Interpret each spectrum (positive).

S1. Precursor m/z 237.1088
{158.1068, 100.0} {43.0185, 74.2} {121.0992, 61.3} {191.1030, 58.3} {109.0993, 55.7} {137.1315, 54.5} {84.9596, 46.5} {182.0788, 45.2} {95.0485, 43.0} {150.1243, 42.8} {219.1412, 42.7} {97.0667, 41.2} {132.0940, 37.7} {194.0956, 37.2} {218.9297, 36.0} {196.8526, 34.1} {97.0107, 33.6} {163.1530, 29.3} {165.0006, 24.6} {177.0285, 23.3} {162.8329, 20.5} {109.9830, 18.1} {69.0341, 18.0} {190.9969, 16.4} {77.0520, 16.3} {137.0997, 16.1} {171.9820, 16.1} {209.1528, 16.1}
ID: Losses from the precursor: CH2O2 to 191.1030. Low-mass fragments fit 95.0485 C6H7O+.

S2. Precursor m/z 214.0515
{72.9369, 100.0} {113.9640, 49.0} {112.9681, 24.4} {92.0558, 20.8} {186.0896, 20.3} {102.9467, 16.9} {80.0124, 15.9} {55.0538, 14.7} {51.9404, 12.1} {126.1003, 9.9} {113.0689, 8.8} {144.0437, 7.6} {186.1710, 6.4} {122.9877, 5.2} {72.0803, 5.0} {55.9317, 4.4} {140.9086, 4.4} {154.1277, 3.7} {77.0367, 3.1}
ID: Low-mass fragments fit 55.0538 C4H7+.

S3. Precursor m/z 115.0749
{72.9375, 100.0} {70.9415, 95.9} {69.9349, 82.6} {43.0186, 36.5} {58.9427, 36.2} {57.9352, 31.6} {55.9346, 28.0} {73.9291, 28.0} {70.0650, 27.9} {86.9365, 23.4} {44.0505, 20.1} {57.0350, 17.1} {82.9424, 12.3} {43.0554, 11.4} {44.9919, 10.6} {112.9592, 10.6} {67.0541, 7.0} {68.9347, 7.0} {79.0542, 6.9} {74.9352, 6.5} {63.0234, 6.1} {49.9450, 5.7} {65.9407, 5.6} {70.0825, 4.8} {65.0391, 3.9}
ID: Low-mass fragments fit 70.0650 C4H8N+, 67.0541 C5H7+. Often a marker: 70.0650 (proline immonium); isomers are possible.

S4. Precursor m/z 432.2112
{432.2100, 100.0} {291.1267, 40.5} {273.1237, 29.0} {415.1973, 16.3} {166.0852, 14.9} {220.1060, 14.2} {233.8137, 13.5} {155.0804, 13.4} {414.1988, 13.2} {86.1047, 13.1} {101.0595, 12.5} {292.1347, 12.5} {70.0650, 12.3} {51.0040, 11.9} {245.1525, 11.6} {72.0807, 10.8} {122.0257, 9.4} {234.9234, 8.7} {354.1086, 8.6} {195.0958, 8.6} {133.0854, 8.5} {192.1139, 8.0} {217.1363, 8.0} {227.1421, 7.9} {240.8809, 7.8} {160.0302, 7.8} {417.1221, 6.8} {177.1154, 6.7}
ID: Low-mass fragments fit 101.0595 C5H9O2+, 72.0807 C4H10N+, 70.0650 C4H8N+. Often a marker: 70.0650 (proline immonium); isomers are possible.

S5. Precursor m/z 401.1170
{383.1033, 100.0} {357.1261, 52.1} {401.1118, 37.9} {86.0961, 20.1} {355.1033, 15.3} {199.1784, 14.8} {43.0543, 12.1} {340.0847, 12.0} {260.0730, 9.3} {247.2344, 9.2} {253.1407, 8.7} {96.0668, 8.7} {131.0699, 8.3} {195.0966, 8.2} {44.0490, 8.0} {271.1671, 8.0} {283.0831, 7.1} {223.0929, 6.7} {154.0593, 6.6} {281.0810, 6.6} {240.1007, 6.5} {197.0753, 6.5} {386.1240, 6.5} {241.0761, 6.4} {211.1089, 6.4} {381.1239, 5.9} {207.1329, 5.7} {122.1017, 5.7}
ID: Losses from the precursor: CO2 to 357.1261. Low-mass fragments fit 131.0699 C6H11O3+, 86.0961 C5H12N+, 43.0543 C3H7+. Often a marker: 86.0961 (leucine or isoleucine immonium); isomers are possible.

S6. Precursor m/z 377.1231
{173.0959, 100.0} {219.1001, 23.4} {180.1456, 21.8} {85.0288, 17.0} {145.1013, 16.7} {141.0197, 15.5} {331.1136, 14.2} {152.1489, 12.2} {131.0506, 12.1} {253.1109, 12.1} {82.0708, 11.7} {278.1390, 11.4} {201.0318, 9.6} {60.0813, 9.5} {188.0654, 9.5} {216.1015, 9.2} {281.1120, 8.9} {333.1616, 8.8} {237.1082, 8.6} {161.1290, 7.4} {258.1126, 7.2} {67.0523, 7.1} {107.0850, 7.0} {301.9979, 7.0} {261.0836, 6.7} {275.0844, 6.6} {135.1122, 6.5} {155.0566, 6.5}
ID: Fragments: 173.0959 C12H13O+, 145.1013 C11H13+, 85.0288 C4H5O2+. Composition C19H21O8+; not identified further.

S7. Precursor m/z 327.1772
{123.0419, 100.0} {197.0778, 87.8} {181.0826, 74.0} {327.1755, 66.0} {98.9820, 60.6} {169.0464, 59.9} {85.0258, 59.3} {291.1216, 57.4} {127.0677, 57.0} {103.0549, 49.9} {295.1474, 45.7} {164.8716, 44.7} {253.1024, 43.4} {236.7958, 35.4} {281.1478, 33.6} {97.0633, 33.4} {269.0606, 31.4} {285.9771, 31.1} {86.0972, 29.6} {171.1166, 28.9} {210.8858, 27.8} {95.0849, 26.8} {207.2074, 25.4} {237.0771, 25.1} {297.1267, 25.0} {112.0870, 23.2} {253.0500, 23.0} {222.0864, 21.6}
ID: Low-mass fragments fit 171.1166 C13H15+, 112.0870 C5H10N3+.

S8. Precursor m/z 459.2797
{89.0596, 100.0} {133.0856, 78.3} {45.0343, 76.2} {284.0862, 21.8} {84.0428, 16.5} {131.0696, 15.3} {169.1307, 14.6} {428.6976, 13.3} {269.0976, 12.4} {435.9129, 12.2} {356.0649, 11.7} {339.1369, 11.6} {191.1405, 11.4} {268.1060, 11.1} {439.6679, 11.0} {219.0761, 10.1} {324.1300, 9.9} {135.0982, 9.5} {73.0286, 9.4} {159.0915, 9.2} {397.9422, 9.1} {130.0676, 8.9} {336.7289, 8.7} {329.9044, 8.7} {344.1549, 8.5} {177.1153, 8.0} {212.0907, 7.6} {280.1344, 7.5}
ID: Main product ions: 133.0856 C6H13O3+, 131.0696 C6H11O3+, 89.0596 C4H9O2+, 73.0286 C3H5O2+, 45.0343 C2H5O+. [M+H]+ of C20H42O11, probably decaethylene glycol, OCCOCCOCCOCCOCCOCCOCCOCCOCCOCCO.
Chance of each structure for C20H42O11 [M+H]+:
- decaethylene glycol, OCCOCCOCCOCCOCCOCCOCCOCCOCCOCCO, p=79%
- not listed, p=21%

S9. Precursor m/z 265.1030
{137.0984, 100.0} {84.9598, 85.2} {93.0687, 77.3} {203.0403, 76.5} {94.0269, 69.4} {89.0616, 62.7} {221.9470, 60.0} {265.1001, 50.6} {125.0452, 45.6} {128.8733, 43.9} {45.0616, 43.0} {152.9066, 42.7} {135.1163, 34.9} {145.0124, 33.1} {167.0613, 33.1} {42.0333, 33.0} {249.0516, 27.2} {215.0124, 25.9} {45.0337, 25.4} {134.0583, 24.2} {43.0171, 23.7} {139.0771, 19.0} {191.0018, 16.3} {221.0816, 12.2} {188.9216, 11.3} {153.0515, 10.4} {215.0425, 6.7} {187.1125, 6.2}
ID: Low-mass fragments fit 135.1163 C10H15+, 45.0337 C2H5O+.

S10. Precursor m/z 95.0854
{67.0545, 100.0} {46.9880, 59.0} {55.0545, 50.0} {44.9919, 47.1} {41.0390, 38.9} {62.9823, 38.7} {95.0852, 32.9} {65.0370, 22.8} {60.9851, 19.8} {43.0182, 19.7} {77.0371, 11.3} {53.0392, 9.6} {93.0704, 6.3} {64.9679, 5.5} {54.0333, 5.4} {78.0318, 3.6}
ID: Losses from the precursor: C2H4 to 67.0545. Best ion formula, uncertain: C7H11+. This scan alone may not settle the call.

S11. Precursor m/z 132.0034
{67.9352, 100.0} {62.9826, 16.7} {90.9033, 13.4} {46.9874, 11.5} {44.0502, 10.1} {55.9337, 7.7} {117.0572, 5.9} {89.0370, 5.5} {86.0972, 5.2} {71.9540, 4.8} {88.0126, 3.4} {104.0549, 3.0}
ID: Likely inorganic or metal-containing ion.

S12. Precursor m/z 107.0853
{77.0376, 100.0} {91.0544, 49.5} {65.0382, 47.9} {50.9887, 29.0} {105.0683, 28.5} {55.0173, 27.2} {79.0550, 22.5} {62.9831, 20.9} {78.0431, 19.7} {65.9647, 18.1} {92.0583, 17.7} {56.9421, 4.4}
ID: Losses from the precursor: C2H4 to 79.0550, C3H6 to 65.0382. Best ion formula, uncertain: C8H11+. The call may need more than this one scan.

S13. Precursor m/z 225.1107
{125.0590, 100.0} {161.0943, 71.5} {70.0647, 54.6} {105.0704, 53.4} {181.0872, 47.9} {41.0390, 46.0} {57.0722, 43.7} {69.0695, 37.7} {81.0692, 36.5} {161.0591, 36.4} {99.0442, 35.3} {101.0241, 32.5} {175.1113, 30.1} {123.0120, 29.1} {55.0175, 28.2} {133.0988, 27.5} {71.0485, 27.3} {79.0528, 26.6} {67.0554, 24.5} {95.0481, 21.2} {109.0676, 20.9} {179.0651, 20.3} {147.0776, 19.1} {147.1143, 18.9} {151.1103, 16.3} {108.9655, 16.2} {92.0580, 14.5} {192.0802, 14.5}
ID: Losses from the precursor: CH2O2 + H2O to 161.0943, C2H2O3 to 151.1103, C6H10O4 to 79.0528. Low-mass fragments fit 70.0647 C4H8N+, 69.0695 C5H9+, 41.0390 C3H5+. Often a marker: 70.0647 (proline immonium); isomers are possible.

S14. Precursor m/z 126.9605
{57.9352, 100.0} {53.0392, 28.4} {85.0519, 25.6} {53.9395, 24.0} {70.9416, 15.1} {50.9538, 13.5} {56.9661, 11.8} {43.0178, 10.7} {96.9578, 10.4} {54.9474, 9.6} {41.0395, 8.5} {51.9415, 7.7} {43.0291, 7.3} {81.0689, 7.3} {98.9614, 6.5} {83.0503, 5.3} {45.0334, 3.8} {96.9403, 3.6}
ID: Likely inorganic or metal-containing ion.

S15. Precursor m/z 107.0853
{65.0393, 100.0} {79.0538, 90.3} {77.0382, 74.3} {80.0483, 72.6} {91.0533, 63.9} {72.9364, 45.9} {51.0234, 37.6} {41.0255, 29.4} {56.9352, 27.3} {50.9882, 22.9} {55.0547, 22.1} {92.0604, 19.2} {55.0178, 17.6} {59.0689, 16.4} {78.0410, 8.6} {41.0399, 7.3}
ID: Losses from the precursor: C2H4 to 79.0538, C3H6 to 65.0393, C4H8 to 51.0234. Best ion formula, uncertain: C8H11+. The call may need more than this one scan.

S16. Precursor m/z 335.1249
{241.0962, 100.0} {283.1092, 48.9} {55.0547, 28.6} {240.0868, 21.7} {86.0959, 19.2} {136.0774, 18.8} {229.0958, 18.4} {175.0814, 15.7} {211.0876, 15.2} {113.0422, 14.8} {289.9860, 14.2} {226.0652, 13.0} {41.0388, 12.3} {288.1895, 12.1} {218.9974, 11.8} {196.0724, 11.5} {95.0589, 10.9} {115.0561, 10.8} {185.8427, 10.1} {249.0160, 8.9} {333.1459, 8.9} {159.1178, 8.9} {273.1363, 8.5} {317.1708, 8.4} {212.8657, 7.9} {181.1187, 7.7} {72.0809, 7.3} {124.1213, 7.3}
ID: Low-mass fragments fit 86.0959 C5H12N+, 72.0809 C4H10N+, 41.0388 C3H5+. Often a marker: 86.0959 (leucine or isoleucine immonium); isomers are possible.

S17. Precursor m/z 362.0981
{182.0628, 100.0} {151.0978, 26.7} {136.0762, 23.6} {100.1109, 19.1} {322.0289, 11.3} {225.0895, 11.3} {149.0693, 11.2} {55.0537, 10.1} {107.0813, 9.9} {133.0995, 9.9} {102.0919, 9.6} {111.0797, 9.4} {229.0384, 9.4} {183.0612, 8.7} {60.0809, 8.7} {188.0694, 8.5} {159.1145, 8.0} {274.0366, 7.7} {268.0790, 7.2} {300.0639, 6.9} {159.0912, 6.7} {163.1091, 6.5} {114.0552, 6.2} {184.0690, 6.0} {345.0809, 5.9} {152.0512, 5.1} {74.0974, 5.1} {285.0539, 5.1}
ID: Low-mass fragments fit 151.0978 C7H11N4+, 107.0813 C3H11N2O2+, 55.0537 C4H7+.

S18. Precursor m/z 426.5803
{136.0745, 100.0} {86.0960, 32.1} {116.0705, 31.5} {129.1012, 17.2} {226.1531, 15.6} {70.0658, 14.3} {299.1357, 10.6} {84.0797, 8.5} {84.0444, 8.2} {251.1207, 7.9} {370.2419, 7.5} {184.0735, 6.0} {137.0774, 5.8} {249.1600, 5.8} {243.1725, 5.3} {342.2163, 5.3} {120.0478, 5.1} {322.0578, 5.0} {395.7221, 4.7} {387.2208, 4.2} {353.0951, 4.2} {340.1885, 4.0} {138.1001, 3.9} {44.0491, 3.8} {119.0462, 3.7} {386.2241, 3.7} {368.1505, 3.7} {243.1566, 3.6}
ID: Low-mass fragments fit 116.0705 C5H10NO2+, 86.0960 C5H12N+, 84.0444 C4H6NO+.

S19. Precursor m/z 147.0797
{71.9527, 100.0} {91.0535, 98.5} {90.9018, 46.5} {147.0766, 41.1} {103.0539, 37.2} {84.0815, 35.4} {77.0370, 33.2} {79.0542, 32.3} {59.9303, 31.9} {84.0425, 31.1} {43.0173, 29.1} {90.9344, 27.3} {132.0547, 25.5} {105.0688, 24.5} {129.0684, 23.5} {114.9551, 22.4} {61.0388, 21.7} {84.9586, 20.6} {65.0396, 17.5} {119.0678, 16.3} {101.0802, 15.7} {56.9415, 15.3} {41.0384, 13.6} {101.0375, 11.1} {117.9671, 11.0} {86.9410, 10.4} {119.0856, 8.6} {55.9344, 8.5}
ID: Losses from the precursor: H2O to 129.0684, C2H2O to 105.0688, C2H6O to 101.0375. Low-mass fragments fit 103.0539 C8H7+, 79.0542 C6H7+, 43.0173 C2H3O+.

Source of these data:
Sample origin: Homo sapiens
MS platform: 6545 Q-TOF LC/MS
Study: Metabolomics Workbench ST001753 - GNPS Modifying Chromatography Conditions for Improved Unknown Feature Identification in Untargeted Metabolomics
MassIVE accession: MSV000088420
